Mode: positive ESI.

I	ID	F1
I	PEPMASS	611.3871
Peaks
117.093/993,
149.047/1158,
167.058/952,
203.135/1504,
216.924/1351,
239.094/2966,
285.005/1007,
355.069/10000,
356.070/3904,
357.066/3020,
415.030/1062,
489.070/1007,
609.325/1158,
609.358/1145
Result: No confident match or formula. Observed at 12.4 min.

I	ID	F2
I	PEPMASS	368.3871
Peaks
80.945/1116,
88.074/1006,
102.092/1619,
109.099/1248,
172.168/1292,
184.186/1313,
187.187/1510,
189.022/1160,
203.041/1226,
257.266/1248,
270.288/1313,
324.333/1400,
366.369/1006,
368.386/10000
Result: Best ion formula, uncertain: C24H50NO+. A better scan would help confirm this. Observed at 11.7 min.

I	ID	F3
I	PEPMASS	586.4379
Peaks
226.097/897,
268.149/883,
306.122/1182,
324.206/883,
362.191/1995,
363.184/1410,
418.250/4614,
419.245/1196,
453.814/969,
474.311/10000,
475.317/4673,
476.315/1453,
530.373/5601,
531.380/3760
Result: Best ion formula, uncertain: C38H56N3O2+. A better scan would help confirm this. (p = 0.88). Observed at 11.7 min.
Peak formulas, by exact mass: m/z 530.373 C34H48N3O2+ (loss of C4H8) | m/z 474.311 C30H40N3O2+ | m/z 418.250 C26H32N3O2+ | m/z 324.206 C20H26N3O+ | m/z 306.122 C18H16N3O2+ | m/z 226.097 C13H12N3O+

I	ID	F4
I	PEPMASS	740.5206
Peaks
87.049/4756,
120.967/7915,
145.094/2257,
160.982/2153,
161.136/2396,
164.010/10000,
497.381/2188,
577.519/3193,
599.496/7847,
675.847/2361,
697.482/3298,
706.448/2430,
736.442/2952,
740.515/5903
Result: Tentatively the lipid PE 34:1 (C39H76NO8P, [M+Na]+). Observed at 12.5 min.

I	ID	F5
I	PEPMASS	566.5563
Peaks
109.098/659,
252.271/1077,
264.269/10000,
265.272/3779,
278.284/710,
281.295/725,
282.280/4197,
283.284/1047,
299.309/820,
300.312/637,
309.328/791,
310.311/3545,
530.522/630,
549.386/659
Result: Ion formula C36H72NO3+; adduct and structure open. A better scan would help confirm this. (p = 0.97). Observed at 11.0 min.
Peak formulas, by exact mass: m/z 310.311 C20H40NO+ | m/z 282.280 C18H36NO+ | m/z 278.284 C19H36N+ | m/z 264.269 C18H34N+ | m/z 252.271 C17H34N+

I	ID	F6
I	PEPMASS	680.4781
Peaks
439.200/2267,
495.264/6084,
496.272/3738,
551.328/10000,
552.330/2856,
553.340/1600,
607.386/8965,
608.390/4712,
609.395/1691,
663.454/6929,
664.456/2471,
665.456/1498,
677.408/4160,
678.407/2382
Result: Best ion formula, uncertain: C42H67NO4P+. (p = 0.57). Observed at 12.8 min.
Peak formulas, by exact mass: m/z 663.454 C42H64O4P+ (loss of NH3) | m/z 608.390 C37H55NO4P+ (loss of C5H12) | m/z 607.386 C38H56O4P+ (loss of C4H11N) | m/z 553.340 C34H50O4P+ | m/z 551.328 C34H48O4P+ | m/z 495.264 C30H40O4P+ | m/z 439.200 C26H32O4P+

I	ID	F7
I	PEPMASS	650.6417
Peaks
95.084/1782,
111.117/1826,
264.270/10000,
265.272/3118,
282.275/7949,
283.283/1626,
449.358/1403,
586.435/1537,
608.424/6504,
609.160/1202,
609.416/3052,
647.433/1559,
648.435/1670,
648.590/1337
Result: C42H84NO3+; most likely C42H83NO3 as [M+H]+. No structure assigned. Some main peaks are unassigned, so the spectrum may be mixed. Observed at 11.7 min.

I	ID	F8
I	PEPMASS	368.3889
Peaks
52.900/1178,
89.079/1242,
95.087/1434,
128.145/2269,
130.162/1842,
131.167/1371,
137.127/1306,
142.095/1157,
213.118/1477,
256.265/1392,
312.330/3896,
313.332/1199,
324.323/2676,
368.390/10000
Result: Best ion formula, uncertain: C24H50NO+. Observed at 11.0 min.

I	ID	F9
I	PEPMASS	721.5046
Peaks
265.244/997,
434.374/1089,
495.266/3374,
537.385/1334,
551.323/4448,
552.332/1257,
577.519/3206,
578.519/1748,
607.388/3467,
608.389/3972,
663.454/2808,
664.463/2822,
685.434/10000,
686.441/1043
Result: Best ion formula, uncertain: C44H70N2O4P+. This ion alone may not settle the call. (p = 0.73). Observed at 12.8 min.
Peak formulas, by exact mass: m/z 663.454 C42H64O4P+ (loss of C2H6N2) | m/z 608.389 C37H55NO4P+ | m/z 607.388 C38H56O4P+ | m/z 495.266 C30H40O4P+ | m/z 434.374 C24H53NO3P+

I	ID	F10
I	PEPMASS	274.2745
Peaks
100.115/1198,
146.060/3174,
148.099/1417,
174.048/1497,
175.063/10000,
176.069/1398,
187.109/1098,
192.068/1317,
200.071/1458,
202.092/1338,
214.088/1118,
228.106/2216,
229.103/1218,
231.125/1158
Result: Best ion formula, uncertain: C16H36NO2+. Some main peaks are unassigned, so the spectrum may be mixed. Observed at 10.9 min.

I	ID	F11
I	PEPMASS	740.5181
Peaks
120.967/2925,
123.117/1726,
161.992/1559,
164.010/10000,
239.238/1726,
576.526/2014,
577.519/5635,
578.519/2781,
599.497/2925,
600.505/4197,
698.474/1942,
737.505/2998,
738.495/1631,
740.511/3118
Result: Tentatively the lipid PE 34:1 (C39H76NO8P, [M+Na]+). A better scan would help confirm this. (p = 0.68). Observed at 11.9 min.
Peak formulas, by exact mass: m/z 698.474 C36H70NNaO8P+ (loss of C3H6) | m/z 600.505 C33H72NNaO4P+ | m/z 239.238 C16H31O+ | m/z 161.992 C2H6NNaO4P+ | m/z 123.117 C9H15+

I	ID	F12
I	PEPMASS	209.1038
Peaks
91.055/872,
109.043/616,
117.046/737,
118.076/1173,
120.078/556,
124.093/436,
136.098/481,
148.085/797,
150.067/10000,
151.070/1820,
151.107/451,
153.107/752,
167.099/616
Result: Candidate ion formulas, none certain: C9H13N4O2+ (score 0.09, explains 37%). Observed at 13.1 min.

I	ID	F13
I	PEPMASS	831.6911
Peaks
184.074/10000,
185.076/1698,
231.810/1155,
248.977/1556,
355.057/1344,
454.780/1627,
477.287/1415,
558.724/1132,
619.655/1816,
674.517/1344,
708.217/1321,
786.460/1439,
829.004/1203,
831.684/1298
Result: Likely the lipid SM 42:1;O3 (C47H95N2O7P, [M+H]+). A better scan would help confirm this. (p = 0.70). Observed at 13.4 min.
Peak formulas, by exact mass: m/z 674.517 C37H73NO7P+ | m/z 619.655 C41H83N2O+ | m/z 184.074 C5H15NO4P+

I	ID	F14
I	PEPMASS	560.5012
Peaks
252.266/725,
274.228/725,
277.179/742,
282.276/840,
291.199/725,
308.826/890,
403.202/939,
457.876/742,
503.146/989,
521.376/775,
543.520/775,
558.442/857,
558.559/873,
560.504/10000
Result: Ion formula C34H67NNaO3+; adduct and structure open. This ion alone may not settle the call. Observed at 12.5 min.

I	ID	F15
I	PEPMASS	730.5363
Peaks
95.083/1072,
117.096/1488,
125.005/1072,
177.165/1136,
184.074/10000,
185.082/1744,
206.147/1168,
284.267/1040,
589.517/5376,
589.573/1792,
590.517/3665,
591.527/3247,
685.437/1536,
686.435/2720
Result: Best ion formula, uncertain: C40H77NO8P+. Class: Glycerophospholipids. (p = 0.85). Observed at 13.2 min.
Peak formulas, by exact mass: m/z 590.517 C37H68NO4+ | m/z 589.517 C38H69O4+ | m/z 185.082 C9H13O4+ | m/z 177.165 C13H21+

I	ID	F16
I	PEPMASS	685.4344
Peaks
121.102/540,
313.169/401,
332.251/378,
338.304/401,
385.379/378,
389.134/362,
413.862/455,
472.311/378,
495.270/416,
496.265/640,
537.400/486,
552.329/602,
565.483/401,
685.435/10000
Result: Ion formula C42H63NaO4P+; adduct and structure open. This ion alone may not settle the call. Observed at 12.8 min.

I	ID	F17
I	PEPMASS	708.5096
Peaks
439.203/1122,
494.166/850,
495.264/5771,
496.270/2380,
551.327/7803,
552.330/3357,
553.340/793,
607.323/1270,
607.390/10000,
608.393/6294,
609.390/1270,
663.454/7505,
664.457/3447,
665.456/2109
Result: Precursor loses C2H7N to 663.454. Observed at 12.9 min.

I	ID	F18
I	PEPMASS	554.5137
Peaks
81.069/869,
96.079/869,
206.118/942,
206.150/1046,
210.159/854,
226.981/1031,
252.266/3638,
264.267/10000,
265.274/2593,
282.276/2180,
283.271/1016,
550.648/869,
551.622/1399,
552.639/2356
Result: Best ion formula, uncertain: C34H68NO4+. A better scan would help confirm this. Observed at 11.8 min.

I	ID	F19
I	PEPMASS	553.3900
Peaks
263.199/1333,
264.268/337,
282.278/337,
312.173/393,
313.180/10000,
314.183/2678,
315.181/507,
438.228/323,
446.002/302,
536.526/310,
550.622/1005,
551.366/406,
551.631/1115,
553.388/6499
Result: Best ion formula, uncertain: C30H58NaO5S+. (p = 0.67). Observed at 10.9 min.
Peak formulas, by exact mass: m/z 553.388 C30H58NaO5S+ precursor | m/z 313.180 C15H30NaO3S+
Ranked candidates for C30H58O5S [M+Na]+: 0.35 Didodecyl 3,3'-sulphinylbispropionate, CCCCCCCCCCCCOC(=O)CC[S+]([O-])CCC(=O)OCCCCCCCCCCCC | 0.65 other

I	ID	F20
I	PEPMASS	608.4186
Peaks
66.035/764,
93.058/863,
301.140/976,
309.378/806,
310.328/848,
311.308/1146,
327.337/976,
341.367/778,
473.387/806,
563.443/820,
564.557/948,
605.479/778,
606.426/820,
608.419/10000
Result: Best ion formula, uncertain: C38H55N3NaO2+. This ion alone may not settle the call. Observed at 11.7 min.

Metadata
Species named by the depositors: Homo sapiens
Instrument: maXis
Study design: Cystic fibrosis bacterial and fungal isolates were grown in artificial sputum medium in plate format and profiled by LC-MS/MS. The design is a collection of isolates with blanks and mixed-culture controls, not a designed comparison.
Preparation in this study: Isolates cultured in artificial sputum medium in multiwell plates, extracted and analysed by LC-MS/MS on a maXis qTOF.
Material: culture
Medium: artificial sputum medium
Title: CF Strains ASM Media
Repository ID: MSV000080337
